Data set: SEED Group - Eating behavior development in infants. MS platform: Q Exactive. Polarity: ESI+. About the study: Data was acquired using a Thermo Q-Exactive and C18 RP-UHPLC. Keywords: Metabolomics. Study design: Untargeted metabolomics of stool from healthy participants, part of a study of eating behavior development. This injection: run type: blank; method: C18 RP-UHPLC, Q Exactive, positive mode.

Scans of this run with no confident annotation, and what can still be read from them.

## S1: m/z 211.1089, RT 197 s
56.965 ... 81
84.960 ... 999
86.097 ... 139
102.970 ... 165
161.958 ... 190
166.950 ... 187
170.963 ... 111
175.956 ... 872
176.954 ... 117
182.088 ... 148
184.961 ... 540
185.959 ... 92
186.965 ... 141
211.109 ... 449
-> Low-mass fragments fit 86.097 C5H12N+.

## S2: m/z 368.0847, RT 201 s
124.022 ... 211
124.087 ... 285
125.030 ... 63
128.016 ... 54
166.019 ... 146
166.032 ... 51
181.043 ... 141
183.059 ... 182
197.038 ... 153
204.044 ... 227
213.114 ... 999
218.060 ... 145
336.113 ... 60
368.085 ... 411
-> Not annotated.

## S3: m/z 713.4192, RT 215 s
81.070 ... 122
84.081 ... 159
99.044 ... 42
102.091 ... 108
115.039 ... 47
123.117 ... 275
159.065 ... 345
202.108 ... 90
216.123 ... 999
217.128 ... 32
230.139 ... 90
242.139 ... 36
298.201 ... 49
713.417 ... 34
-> Best ion formula, uncertain: C36H61N2O12+.
Peak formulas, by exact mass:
713.417 C36H61N2O12+ precursor
298.201 C16H28NO4+
230.139 C11H20NO4+
216.123 C10H18NO4+
202.108 C9H16NO4+
159.065 C7H11O4+
123.117 C9H15+
115.039 C5H7O3+
102.091 C5H12NO+
99.044 C5H7O2+
84.081 C5H10N+
81.070 C6H9+

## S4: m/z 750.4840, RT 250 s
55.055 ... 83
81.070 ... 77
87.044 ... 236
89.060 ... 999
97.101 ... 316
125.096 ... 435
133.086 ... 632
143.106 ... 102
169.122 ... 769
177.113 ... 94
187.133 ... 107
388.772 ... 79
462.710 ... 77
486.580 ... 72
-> C34H72NO16+; most likely C34H68O16 as [M+NH4]+. No structure assigned.
Peak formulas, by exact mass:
187.133 C10H19O3+
177.113 C8H17O4+
169.122 C10H17O2+
143.106 C8H15O2+
133.086 C6H13O3+
125.096 C8H13O+
97.101 C7H13+
89.060 C4H9O2+
87.044 C4H7O2+
81.070 C6H9+
55.055 C4H7+

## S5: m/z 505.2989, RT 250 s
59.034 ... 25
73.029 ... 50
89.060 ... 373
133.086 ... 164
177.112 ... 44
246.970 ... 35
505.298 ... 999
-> C23H46NaO10+; most likely C23H46O10 as [M+Na]+. No structure assigned. This ion alone may not settle the call.
Peak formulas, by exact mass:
505.298 C23H46NaO10+ precursor
177.112 C8H17O4+
133.086 C6H13O3+
89.060 C4H9O2+
73.029 C3H5O2+

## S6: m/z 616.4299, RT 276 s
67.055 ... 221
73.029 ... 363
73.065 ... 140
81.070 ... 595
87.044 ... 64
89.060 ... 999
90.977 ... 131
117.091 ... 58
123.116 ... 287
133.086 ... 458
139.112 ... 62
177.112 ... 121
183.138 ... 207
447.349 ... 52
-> Low-mass fragments fit 139.112 C9H15O+, 133.086 C6H13O3+, 123.116 C9H15+, 117.091 C6H13O2+, 89.060 C4H9O2+, 87.044 C4H7O2+, 81.070 C6H9+, 73.065 C4H9O+, 73.029 C3H5O2+, 67.055 C5H7+.

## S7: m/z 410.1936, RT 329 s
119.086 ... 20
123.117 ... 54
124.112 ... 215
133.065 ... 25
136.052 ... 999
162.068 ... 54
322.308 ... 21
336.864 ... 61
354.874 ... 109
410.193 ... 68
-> Low-mass fragments fit 124.112 C8H14N+, 123.117 C9H15+.

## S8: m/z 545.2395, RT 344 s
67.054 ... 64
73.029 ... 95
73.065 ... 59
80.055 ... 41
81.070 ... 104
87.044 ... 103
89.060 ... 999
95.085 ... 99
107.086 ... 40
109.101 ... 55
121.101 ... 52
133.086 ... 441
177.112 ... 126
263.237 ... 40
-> Ranked ion formulas (unconfirmed): C29H37O10+ (score 0.53, explains 87%). Assuming C29H37O10+: peaks explained: 177.112 C8H17O4+, 133.086 C6H13O3+, 121.101 C9H13+, 109.101 C8H13+, 95.085 C7H11+, 89.060 C4H9O2+, 87.044 C4H7O2+, 81.070 C6H9+, 73.065 C4H9O+, 73.029 C3H5O2+, 67.054 C5H7+.

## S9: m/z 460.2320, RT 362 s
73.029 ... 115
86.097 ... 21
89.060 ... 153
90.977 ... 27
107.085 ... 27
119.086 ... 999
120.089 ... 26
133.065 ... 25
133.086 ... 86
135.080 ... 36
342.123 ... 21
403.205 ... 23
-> Best ion formula, uncertain: C25H34NO7+.
Peak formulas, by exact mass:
119.086 C9H11+
73.029 C3H5O2+

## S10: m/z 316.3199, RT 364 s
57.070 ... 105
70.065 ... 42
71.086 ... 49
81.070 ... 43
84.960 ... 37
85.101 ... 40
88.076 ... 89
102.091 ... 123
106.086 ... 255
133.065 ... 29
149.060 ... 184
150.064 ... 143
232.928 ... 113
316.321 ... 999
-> Best ion formula, uncertain: C19H42NO2+. This scan alone may not settle the call.
Ranked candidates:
0.18 FA 19:0, CCCCCCCCCCCCCCCCCCC(=O)O as [M+NH4]+
0.16 2-[2-hydroxyethyl(pentadecyl)amino]ethanol, CCCCCCCCCCCCCCCN(CCO)CCO as [M+H]+
0.14 Methyl stearate, CCCCCCCCCCCCCCCCCC(=O)OC as [M+NH4]+
0.52 not listed
Peak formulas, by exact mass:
316.321 C19H42NO2+ precursor
106.086 C4H12NO2+
102.091 C5H12NO+
88.076 C4H10NO+
85.101 C6H13+
81.070 C6H9+
71.086 C5H11+
70.065 C4H8N+
57.070 C4H9+

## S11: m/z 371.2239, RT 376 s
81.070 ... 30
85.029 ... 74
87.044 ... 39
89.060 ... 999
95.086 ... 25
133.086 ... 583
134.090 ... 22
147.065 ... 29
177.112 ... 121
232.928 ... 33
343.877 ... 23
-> Low-mass fragments fit 89.060 C4H9O2+, 85.029 C4H5O2+. Ranked ion formulas (unconfirmed): C20H35O4S+ (score 0.09, explains 77%).
